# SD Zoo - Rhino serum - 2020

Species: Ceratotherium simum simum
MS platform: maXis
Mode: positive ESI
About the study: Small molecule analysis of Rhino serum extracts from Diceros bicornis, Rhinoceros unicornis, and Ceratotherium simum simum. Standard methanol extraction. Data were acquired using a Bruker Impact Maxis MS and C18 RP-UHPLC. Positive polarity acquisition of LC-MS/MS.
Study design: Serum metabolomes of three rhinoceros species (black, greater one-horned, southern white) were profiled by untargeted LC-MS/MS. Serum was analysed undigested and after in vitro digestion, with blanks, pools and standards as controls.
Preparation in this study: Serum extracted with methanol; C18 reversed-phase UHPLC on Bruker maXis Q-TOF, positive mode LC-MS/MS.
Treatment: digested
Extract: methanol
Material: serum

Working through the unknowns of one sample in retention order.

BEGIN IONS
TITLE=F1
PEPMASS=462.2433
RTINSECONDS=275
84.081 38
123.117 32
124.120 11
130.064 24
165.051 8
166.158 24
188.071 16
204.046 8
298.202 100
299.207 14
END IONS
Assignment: By mass alone: 166.158 C11H20N+, 130.064 C9H8N+, 123.117 C9H15+, 84.081 C5H10N+. Often a marker: 130.064 (indole methylene), 84.081 (lysine or pipecolate immonium); isomers are possible.

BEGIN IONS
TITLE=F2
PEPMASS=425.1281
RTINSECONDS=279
124.086 77 C6H10N3+
186.034 26
192.080 31
193.088 48
194.096 100
204.045 78
208.076 38
238.086 25
270.076 41 C15H12NO4+
425.126 45 precursor
END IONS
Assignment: Ion formula probably C21H21N4O4S+. Confidence 0.54.

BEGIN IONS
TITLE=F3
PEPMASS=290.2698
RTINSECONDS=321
88.075 27 C4H10NO+
107.086 9 C8H11+
121.100 8 C9H13+
143.084 7
165.050 8
242.248 100 C15H32NO+
243.249 13
254.248 9 C16H32NO+
272.261 9
290.266 35 precursor
END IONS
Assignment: Ion formula probably C16H36NO3+. This ion alone may not settle the call. Confidence 0.53.

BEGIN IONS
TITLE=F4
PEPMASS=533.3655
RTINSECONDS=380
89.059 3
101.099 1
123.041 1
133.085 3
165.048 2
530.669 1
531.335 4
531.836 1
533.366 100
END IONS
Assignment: Ion formula probably C26H54NaO9+.

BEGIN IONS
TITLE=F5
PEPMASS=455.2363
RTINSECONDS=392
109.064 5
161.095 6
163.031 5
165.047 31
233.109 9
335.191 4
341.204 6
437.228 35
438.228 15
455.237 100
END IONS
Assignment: No confident match or formula.

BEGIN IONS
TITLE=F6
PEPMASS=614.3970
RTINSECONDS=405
89.058 2
103.074 3
133.084 5
137.054 3
197.078 2
198.863 2
317.209 22 C20H29O3+
318.213 3
611.381 2
614.393 100 precursor
END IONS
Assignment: Ion formula probably C38H52N3O4+. A better scan would help confirm this. Confidence 0.74.

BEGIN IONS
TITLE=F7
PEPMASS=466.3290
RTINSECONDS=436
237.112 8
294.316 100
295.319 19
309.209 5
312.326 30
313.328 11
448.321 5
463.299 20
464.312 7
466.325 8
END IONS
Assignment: Ion formula probably C23H49NO6P+. This spectrum alone may not be enough to confirm it.

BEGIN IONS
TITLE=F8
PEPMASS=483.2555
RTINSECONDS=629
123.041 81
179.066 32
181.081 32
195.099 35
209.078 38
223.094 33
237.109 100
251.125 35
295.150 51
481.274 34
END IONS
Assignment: Unknown.

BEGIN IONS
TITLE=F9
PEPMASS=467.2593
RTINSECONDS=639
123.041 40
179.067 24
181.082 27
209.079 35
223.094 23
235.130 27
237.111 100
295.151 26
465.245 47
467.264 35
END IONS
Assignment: Unknown.
